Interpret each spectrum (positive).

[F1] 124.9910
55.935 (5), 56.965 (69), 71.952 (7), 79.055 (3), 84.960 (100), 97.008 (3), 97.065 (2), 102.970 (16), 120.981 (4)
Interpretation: Likely inorganic or metal-containing ion. It comes off at 160 s.

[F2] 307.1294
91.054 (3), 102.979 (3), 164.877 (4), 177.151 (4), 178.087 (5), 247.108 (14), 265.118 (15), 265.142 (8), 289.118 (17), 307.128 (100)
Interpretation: Ion C15H19N2O5+, likely [M+H]+ of C15H18N2O5; structure open. It comes off at 162 s.
Peak formulas, by exact mass: 307.128: precursor | 289.118: C15H17N2O4+ (H2O lost) | 265.118: C13H17N2O4+ (C2H2O lost) | 247.108: C13H15N2O3+ (C2H4O2 lost) | 178.087: C10H12NO2+ (C5H7NO3 lost) | 177.151: C12H19N+• | 91.054: C7H7+

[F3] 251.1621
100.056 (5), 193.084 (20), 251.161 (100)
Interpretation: Ion C13H24NaO3+, likely [M+Na]+ of C13H24O3; structure open. A better scan would help confirm this. It comes off at 164 s.
Peak formulas, by exact mass: 251.161: precursor | 193.084: C9H14NaO3+ (C4H10 lost)
Structure candidates for C13H24O3 [M+Na]+, most likely first: menthyl lactate, CC1CCC(C(C)C)C(OC(=O)C(C)O)C1 24% | none of these 76%

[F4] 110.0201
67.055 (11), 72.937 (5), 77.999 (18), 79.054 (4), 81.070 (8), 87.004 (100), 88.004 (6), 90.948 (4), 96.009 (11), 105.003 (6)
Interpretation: Reads as magnesium adduct ion (MgC2H4N3O+). A better scan would help confirm this. It comes off at 165 s.

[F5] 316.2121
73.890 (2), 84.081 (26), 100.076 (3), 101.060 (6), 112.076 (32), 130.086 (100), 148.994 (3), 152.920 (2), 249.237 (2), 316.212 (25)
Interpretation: Ion C16H30NO5+, likely [M+H]+ of C16H29NO5; structure open. It comes off at 167 s.
Peak formulas, by exact mass: 316.212: precursor | 130.086: C6H12NO2+ (C10H18O3 lost) | 112.076: C6H10NO+ | 101.060: C5H9O2+ | 84.081: C5H10N+

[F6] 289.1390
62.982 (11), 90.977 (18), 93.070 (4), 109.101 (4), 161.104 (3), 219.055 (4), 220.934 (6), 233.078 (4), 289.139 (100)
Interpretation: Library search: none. No confident formula. Fragments with one fitting formula: 109.101 C8H13+, 93.070 C7H9+. It comes off at 171 s.

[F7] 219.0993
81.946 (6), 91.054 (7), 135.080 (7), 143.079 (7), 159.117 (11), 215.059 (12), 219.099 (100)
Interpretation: Ion formula C11H16NaO3+; adduct and structure open. This ion alone may not settle the call. It comes off at 172 s.

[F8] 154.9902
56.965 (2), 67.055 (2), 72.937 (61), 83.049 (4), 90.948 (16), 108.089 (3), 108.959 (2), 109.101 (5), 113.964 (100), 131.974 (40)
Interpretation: Likely inorganic or metal-containing ion. It comes off at 174 s.

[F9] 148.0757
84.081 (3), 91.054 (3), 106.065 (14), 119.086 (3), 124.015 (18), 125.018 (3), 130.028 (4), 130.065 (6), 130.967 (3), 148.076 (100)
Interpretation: Ion formula C9H10NO+; adduct and structure open. It comes off at 175 s.

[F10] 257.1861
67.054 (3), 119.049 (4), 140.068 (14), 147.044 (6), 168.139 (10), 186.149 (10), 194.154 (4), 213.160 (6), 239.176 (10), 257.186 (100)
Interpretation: Ion formula C13H25N2O3+; adduct and structure open. It comes off at 180 s.
Peak formulas, by exact mass: 257.186: precursor | 239.176: C13H23N2O2+ (H2O lost) | 213.160: C11H21N2O2+ (C2H4O lost) | 194.154: C12H20NO+ (CH5NO2 lost) | 186.149: C10H20NO2+ (C3H5NO lost) | 168.139: C10H18NO+ (C3H7NO2 lost) | 119.049: C8H7O+ (C5H18N2O2 lost) | 67.054: C5H7+ (C8H18N2O3 lost)

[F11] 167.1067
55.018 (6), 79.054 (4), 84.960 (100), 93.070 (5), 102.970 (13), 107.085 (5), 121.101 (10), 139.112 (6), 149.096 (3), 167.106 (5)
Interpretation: Ion formula C10H15O2+; adduct and structure open. Much of the strong signal is not assigned to this ion. It comes off at 182 s.

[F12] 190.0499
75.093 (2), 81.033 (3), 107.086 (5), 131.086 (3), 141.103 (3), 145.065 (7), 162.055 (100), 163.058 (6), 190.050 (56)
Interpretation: Tentatively Kynurenic acid, O=C(O)c1cc(=O)c2ccccc2[nH]1 (C10H7NO3, [M+H]+). Likely class: Quinolines and derivatives. It comes off at 182 s.
Peak formulas, by exact mass: 190.050: precursor | 162.055: C9H8NO2+ (CO lost)
Structure candidates for C10H7NO3 [M+H]+, most likely first: Kynurenic acid, O=C(O)c1cc(=O)c2ccccc2[nH]1 52% | 8-hydroxy-2-quinolinecarboxylic acid, O=C(O)c1ccc2cccc(O)c2n1 7% | none of these 41%

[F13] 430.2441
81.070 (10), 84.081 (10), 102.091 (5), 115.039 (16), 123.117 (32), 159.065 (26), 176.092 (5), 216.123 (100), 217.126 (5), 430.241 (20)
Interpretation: Likely COC(=O)CCC(=O)OCCN1C(C)(C)CC(OC(=O)CCC(=O)OC)CC1(C)C (C21H35NO8, [M+H]+). Likely class: Carboxylic acids and derivatives. It comes off at 184 s.
Peak formulas, by exact mass: 430.241: precursor | 216.123: C10H18NO4+ | 176.092: C7H14NO4+ | 159.065: C7H11O4+ (piece *CCOC(=O)CCC(=O)OC) | 123.117: C9H15+ | 115.039: C5H7O3+ (piece *C(=O)CCC(=O)OC) | 102.091: C5H12NO+ | 84.081: C5H10N+ tetrahydropyridinium (piperidine type) | 81.070: C6H9+
Structure candidates for C21H35NO8 [M+H]+, most likely first: COC(=O)CCC(=O)OCCN1C(C)(C)CC(OC(=O)CCC(=O)OC)CC1(C)C 77% | none of these 23%

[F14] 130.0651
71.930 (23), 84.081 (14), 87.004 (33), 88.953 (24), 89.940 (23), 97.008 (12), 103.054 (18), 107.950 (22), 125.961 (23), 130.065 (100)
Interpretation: Tentative composition C9H8N+. Much of the strong signal is not assigned to this ion. It comes off at 186 s.

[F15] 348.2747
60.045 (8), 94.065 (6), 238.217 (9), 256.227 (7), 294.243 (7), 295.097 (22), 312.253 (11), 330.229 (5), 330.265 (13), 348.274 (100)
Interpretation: Ion C18H38NO5+, likely [M+H]+ of C18H37NO5; structure open. It comes off at 190 s.
Peak formulas, by exact mass: 348.274: precursor | 330.265: C18H36NO4+ (H2O lost) | 312.253: C18H34NO3+ (2 H2O lost) | 294.243: C18H32NO2+ (3 H2O lost) | 256.227: C15H30NO2+ (C3H8O3 lost) | 238.217: C15H28NO+ (C3H10O4 lost) | 94.065: C6H8N+ | 60.045: C2H6NO+
Structure candidates for C18H37NO5 [M+H]+, most likely first: OCCCCCCCCCCCCC(O)C1NC(CO)C(O)C1O 18% | Broussonetine M, OCCCC(O)CCCCCCCCCC1NC(CO)C(O)C1O 13% | OCCCCC(O)CCCCCCCCC1NC(CO)C(O)C1O 8% | none of these 61%

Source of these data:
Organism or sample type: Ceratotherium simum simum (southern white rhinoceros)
Mass spectrometer: Q Exactive
Extract: methanol-water (1:1)
Health: healthy
Sex: female
Latitude and longitude as deposited: 32.88 N, 117.23 W
Setting: zoo
Material: feces
Method: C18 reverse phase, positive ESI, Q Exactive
Data set: SD Zoo - Rhino fecal samples 2019
Repository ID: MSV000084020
